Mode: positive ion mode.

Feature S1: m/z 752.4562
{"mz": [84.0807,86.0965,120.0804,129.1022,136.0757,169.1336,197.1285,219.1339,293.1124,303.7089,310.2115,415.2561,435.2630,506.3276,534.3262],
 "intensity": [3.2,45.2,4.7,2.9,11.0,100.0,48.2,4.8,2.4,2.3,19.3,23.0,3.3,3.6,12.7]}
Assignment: Low-mass fragments fit 169.1336 C9H17N2O+, 136.0757 C8H10NO+, 86.0965 C5H12N+. Formula: undetermined. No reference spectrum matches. Retention 186 s.

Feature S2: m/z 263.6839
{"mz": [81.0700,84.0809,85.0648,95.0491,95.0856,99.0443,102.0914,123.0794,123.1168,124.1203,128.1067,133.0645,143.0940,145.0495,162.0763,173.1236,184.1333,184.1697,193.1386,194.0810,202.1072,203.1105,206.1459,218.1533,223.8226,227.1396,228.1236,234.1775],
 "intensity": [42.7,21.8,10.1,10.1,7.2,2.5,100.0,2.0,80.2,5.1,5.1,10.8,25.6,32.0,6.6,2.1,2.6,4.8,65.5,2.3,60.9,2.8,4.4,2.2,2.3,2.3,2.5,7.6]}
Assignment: Formula: undetermined. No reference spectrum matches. Retention 191 s.

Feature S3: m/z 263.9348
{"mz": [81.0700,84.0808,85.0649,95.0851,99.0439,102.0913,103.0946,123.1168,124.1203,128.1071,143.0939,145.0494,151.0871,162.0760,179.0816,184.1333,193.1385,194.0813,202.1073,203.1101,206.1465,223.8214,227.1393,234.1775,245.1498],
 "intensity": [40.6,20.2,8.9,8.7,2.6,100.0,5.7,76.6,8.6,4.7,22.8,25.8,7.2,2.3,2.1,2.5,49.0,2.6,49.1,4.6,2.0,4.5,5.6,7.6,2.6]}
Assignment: Formula: undetermined. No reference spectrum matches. Retention 192 s.

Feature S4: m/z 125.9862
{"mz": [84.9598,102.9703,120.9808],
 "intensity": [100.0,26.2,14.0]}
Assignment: Probably not a sample metabolite as such: calcium adduct ion, CaC3H4NO2+. Confidence 0.65. Retention 193 s.

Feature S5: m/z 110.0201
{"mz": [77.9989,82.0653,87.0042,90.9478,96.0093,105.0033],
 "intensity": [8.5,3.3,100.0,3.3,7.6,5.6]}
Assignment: Probably not a sample metabolite as such: magnesium adduct ion, MgC2H4N3O+. Confidence 0.92. Retention 196 s.

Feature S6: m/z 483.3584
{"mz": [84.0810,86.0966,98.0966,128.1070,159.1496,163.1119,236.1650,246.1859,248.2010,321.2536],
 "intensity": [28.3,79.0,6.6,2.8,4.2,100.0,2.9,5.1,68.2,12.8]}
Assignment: Tentative composition C30H47N2O3+. Confidence 0.85. Retention 198 s.
Assigned peaks: 84.0810 C5H10N+; 86.0966 C5H12N+; 98.0966 C6H12N+; 159.1496 C8H19N2O+; 163.1119 C11H15O+; 246.1859 C16H24NO+; 248.2010 C16H26NO+; 321.2536 C19H33N2O2+

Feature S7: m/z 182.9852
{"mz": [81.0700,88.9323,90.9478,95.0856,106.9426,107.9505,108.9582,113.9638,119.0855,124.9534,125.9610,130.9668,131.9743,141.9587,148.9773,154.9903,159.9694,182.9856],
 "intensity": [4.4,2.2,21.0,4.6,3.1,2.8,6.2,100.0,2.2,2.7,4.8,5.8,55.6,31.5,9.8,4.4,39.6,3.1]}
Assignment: Reads as inorganic or metal-containing ion. Confidence 0.80. Retention 202 s.

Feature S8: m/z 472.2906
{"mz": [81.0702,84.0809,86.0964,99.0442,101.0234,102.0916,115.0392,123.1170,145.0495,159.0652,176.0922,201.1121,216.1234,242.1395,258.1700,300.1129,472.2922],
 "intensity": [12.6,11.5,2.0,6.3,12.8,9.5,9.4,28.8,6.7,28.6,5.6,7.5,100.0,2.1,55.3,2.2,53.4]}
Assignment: Ranked ion formulas (unconfirmed): C24H42NO8+ (score 0.77, explains 94%). If C24H42NO8+: fragment formulas: 258.1700 C13H24NO4+, 216.1234 C10H18NO4+, 201.1121 C10H17O4+, 176.0922 C7H14NO4+, 159.0652 C7H11O4+, 145.0495 C6H9O4+, 123.1170 C9H15+, 115.0392 C5H7O3+, 101.0234 C4H5O3+, 99.0442 C5H7O2+, 81.0702 C6H9+. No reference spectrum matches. Retention 202 s.

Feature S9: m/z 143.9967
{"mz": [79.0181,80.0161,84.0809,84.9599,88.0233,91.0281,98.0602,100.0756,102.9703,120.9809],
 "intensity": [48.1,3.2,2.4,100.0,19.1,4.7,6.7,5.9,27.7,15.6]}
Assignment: Probably not a sample metabolite as such: calcium adduct ion, CaC3H6NO3+. Confidence 0.58. Retention 203 s.

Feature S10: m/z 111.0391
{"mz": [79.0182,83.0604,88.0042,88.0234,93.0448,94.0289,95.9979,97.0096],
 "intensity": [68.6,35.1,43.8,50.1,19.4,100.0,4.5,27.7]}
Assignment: Formula: undetermined. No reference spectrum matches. Retention 206 s.

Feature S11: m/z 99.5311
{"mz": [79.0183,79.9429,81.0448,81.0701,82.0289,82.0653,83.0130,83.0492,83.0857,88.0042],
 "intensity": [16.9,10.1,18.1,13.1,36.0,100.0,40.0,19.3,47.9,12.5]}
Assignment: Formula: undetermined. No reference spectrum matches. Retention 216 s.

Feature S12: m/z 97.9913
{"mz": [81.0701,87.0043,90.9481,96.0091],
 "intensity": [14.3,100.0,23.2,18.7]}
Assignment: Probably not a sample metabolite as such: magnesium adduct ion, MgC2H4NS+. A better scan would help confirm this. Confidence 0.89. Retention 217 s.

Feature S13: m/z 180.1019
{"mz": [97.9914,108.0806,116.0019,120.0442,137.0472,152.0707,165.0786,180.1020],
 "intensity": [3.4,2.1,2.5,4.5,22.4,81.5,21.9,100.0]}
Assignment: [M+H]+ of C10H13NO2; best candidate, uncertain: ethyl 4-(methylamino)benzoate, CCOC(=O)c1ccc(NC)cc1. Class: Benzene and substituted derivatives. Confidence 0.54. Retention 220 s.
Ranked candidates for C10H13NO2 [M+H]+: 0.54 ethyl 4-(methylamino)benzoate, CCOC(=O)c1ccc(NC)cc1; 0.46 none of these
Assigned peaks: 120.0442 C7H6NO+ (loss of C3H8O); 137.0472 C7H7NO2+•; 152.0707 C8H10NO2+ (loss of C2H4); 165.0786 C9H11NO2+•; 180.1020 C10H14NO2+ precursor

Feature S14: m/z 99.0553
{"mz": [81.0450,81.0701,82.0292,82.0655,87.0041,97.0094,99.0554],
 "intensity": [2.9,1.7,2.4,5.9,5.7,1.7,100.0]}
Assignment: Ion C4H7N2O+, likely [M+H]+ of C4H6N2O; structure open. Retention 225 s.

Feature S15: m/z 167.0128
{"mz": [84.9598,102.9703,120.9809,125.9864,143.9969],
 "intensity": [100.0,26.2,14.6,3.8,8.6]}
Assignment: Reads as inorganic or metal-containing ion. Confidence 0.80. Retention 225 s.

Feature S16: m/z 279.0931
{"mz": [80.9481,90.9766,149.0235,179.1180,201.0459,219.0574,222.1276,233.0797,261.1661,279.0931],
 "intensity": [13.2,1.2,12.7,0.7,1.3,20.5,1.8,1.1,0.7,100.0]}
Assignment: Tentative composition C18H16OP+. A better scan would help confirm this. Retention 230 s.

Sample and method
Sample origin: Homo sapiens
Instrument: Q Exactive
Study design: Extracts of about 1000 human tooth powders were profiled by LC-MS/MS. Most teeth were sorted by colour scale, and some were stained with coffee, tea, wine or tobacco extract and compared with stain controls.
Extract: methanol-water (1:1)
Method: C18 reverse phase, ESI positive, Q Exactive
Material: tooth powder
Clinical group: no disease reported
Dataset: phase2 1000 teeth
Tags: Teeth, Stains
